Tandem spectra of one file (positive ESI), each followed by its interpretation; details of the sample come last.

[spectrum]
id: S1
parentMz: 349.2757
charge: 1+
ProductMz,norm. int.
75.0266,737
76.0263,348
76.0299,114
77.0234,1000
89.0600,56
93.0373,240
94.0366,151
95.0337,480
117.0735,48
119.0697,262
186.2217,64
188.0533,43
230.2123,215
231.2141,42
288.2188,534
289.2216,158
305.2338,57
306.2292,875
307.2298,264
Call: Low-mass fragments fit 119.0697 C5H11O3+, 89.0600 C4H9O2+, 77.0234 C2H5O3+. Formula: undetermined. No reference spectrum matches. RT 10.7 min.

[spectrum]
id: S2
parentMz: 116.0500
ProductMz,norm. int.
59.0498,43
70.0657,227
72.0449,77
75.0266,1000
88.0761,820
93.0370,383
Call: Formula: undetermined. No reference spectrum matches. RT 10.6 min.

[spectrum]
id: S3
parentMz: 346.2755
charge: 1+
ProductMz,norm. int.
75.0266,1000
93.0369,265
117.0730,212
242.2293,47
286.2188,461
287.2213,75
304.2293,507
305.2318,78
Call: Losses from the precursor: C3H6 to 304.2293. Tentative formulas, best first: C19H40NO2S+, score 0.11. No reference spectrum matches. RT 10.7 min.

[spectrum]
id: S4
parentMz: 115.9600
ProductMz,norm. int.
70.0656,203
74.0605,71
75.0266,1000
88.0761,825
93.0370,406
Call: Formula: undetermined. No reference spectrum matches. RT 10.6 min.

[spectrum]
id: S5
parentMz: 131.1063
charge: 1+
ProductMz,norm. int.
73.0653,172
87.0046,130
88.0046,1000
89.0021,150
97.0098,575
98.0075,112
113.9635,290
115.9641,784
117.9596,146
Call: Ion C7H15O2+, likely [M+H]+ of C7H14O2; structure open. Much of the strong signal is not assigned to this ion. RT 10.6 min.

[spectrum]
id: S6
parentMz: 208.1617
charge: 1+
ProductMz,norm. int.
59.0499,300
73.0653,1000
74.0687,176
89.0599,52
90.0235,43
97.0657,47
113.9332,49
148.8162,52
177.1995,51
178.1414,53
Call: Ion C10H23O4+, likely [M+H]+ of C10H22O4; structure open. Class: Organooxygen compounds. What was isolated is the M+1 isotope of that ion. (p = 0.93). RT 10.6 min.

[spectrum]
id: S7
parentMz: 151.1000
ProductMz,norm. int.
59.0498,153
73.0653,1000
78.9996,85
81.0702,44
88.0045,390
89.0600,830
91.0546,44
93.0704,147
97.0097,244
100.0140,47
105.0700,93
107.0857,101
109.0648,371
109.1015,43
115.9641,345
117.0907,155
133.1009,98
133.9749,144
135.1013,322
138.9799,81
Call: Low-mass fragments fit 107.0857 C8H11+, 105.0700 C8H9+, 93.0704 C7H9+. Formula: undetermined. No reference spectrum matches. RT 10.5 min.

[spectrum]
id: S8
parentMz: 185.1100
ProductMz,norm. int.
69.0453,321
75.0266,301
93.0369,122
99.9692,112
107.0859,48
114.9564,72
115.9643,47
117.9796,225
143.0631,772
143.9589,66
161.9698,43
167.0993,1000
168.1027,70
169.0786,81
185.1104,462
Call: Losses from the precursor: H2O to 167.0993, C3H6 to 143.0631. Low-mass fragments fit 69.0453 C3H5N2+. Formula: undetermined. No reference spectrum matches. RT 10.5 min.

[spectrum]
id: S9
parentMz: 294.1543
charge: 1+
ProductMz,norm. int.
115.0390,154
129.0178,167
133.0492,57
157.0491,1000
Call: [M+NH4]+ of C12H20O7, probably Triethyl citrate, CCOC(=O)CC(O)(CC(=O)OCC)C(=O)OCC. Class: Carboxylic acids and derivatives. (p = 0.88). RT 10.5 min.
Structure candidates for C12H20O7 [M+NH4]+, most likely first: Triethyl citrate, CCOC(=O)CC(O)(CC(=O)OCC)C(=O)OCC: 88% | other: 12%
Peak assignments: m/z 115.0390 C5H7O3+ (C7H17NO4 lost) | m/z 129.0178 C5H5O4+ (C7H19NO3 lost) | m/z 133.0492 C5H9O4+ (C7H15NO3 lost) | m/z 157.0491 C7H9O4+ (C5H15NO3 lost)

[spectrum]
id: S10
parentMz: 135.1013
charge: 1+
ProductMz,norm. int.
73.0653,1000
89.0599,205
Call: [M+H]+ of C6H14O3, probably 2-(2-Ethoxyethoxy)ethanol, CCOCCOCCO. Class: Organooxygen compounds. (p = 0.80). RT 10.6 min.
Structure candidates for C6H14O3 [M+H]+, most likely first: 2-(2-Ethoxyethoxy)ethanol, CCOCCOCCO: 80% | other: 20%
Peak assignments: m/z 73.0653 C4H9O+ (*CCOCC) | m/z 89.0599 C4H9O2+ (C2H6O lost)

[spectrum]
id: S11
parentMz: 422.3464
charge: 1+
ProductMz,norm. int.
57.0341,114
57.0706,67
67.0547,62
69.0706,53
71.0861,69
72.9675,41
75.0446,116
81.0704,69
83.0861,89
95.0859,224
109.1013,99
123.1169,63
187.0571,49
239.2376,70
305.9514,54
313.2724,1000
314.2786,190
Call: [M+NH4]+ of C22H44O6; a weak lead is [3-(2,3-dihydroxypropoxy)-2-hydroxypropyl] hexadecanoate, CCCCCCCCCCCCCCCC(=O)OCC(O)COCC(O)CO or something close to it. Class: Glycerolipids. (p = 0.52). RT 10.6 min.
Structure candidates for C22H44O6 [M+NH4]+, most likely first: [3-(2,3-dihydroxypropoxy)-2-hydroxypropyl] hexadecanoate, CCCCCCCCCCCCCCCC(=O)OCC(O)COCC(O)CO: 42% | CC(C)CCCCCCCCCCCCC(=O)OCC(O)COCC(O)CO: 5% | CCCCCCCCCCCCCCCC(=O)OC(CO)COCC(O)CO (in silico): 5% | [2-(2,3-dihydroxypropoxy)-3-hydroxypropyl] hexadecanoate, CCCCCCCCCCCCCCCC(=O)OCC(CO)OCC(O)CO: 4% | other: 44%
Peak assignments: m/z 57.0341 C3H5O+ | m/z 57.0706 C4H9+ | m/z 67.0547 C5H7+ | m/z 69.0706 C5H9+ | m/z 71.0861 C5H11+ | m/z 75.0446 C3H7O2+ | m/z 81.0704 C6H9+ | m/z 83.0861 C6H11+ | m/z 95.0859 C7H11+ | m/z 109.1013 C8H13+ | m/z 123.1169 C9H15+ | m/z 313.2724 C19H37O3+ (C3H11NO3 lost)

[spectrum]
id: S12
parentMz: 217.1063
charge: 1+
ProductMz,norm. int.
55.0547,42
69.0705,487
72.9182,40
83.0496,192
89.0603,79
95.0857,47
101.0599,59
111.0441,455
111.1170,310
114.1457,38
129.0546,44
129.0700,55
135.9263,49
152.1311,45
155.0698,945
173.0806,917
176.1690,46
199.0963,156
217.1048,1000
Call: Tentatively Lactone G (AA-DEG), O=C1CCCCC(=O)OCCOCCO1 (C10H16O5, [M+H]+). (p = 0.66). RT 10.4 min.
Structure candidates, most likely first: Lactone G (AA-DEG), O=C1CCCCC(=O)OCCOCCO1 as [M+H]+: 66% | bis(2-hydroxyethyl) hexanedioate, O=C(CCCCC(=O)OCCO)OCCO as [M+H-H2O]+: 7% | 6-[2-(2-hydroxyethoxy)ethoxy]-6-oxohexanoic acid, O=C(O)CCCCC(=O)OCCOCCO as [M+H-H2O]+: 6% | other: 21%
Peak assignments: m/z 55.0547 C4H7+ (C6H10O5 lost) | m/z 69.0705 C5H9+ (C5H8O5 lost) | m/z 83.0496 C5H7O+ (C5H10O4 lost) | m/z 89.0603 C4H9O2+ (C6H8O3 lost) | m/z 95.0857 C7H11+ (C3H6O5 lost) | m/z 101.0599 C5H9O2+ (C5H8O3 lost) | m/z 111.0441 C6H7O2+ (C4H10O3 lost) | m/z 111.1170 C8H15+ (C2H2O5 lost) | m/z 129.0546 C6H9O3+ (C4H8O2 lost) | m/z 155.0698 C8H11O3+ (C2H6O2 lost) | m/z 173.0806 C8H13O4+ (C2H4O lost) | m/z 199.0963 C10H15O4+ (H2O lost) | m/z 217.1048 C10H17O5+ (precursor)

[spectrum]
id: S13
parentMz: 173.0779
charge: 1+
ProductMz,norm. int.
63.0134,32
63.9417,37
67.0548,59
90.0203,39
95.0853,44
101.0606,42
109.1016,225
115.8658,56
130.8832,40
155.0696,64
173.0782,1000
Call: Best ion formula, uncertain: C6H14NaO4+. RT 10.4 min.

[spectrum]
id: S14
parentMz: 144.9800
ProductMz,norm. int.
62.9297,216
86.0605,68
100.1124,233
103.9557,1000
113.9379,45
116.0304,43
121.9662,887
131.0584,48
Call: Reads as inorganic or metal-containing ion. (p = 0.80). RT 10.6 min.

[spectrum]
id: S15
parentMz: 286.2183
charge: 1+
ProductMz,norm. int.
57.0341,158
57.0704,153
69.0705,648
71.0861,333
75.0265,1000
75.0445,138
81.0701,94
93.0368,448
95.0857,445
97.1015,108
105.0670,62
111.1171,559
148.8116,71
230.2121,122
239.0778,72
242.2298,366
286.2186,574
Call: Best ion formula, uncertain: C19H28NO+. May be an in-source fragment. (p = 0.72). RT 10.4 min.
Peak assignments: m/z 57.0341 C3H5O+ | m/z 57.0704 C4H9+ | m/z 69.0705 C5H9+ | m/z 71.0861 C5H11+ | m/z 81.0701 C6H9+ | m/z 95.0857 C7H11+ (C12H17NO lost) | m/z 97.1015 C7H13+ (C12H15NO lost) | m/z 111.1171 C8H15+ (C11H13NO lost) | m/z 286.2186 C19H28NO+ (precursor)

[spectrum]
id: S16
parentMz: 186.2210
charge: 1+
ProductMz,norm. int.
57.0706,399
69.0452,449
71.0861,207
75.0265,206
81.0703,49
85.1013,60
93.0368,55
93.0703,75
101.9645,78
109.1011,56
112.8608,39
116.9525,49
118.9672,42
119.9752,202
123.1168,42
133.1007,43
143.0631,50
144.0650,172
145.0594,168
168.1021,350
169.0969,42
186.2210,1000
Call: Ion formula C12H28N+; adduct and structure open. RT 10.5 min.

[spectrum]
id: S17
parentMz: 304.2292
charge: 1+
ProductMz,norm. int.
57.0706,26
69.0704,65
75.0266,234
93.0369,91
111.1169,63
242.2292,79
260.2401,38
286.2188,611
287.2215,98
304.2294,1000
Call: Losses from the precursor: H2O to 286.2188. Low-mass fragments fit 111.1169 C8H15+, 69.0704 C5H9+. Tentative formulas, best first: C16H34NO2S+, score 0.46. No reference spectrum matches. RT 10.5 min.

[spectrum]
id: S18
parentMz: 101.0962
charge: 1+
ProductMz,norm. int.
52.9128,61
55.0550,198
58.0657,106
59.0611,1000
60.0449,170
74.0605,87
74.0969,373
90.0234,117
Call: Best ion formula, uncertain: C6H13O+. A better scan would help confirm this. Much of the strong signal is not assigned to this ion. RT 10.4 min.

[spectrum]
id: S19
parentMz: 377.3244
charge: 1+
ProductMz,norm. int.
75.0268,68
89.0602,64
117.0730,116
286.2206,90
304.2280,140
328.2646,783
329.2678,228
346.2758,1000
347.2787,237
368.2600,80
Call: Ion formula C21H45O5+; adduct and structure open. A better scan would help confirm this. Much of the strong signal is not assigned to this ion. RT 10.4 min.

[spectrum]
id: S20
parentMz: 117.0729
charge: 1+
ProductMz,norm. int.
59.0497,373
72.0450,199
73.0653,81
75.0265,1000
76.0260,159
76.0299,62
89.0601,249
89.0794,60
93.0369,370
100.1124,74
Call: Losses from the precursor: C3H6 to 75.0265. Formula: undetermined. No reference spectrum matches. RT 10.5 min.

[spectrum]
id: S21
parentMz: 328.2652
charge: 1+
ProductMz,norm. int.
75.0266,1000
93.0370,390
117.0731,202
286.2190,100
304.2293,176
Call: Tentative formulas, best first: C19H38NOS+, score 0.27. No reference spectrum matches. RT 10.7 min.

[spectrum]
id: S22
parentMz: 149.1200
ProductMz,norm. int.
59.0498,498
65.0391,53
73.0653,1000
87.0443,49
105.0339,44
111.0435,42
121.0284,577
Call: Formula: undetermined. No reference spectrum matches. RT 10.5 min.

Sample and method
Organisms in the study include: Bacteria, Fungi
MS platform: Q Exactive Plus
Preparation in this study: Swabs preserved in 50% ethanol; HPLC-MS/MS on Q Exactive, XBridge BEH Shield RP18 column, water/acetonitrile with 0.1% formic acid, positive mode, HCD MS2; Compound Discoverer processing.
Material: building material coupon swab
Setting: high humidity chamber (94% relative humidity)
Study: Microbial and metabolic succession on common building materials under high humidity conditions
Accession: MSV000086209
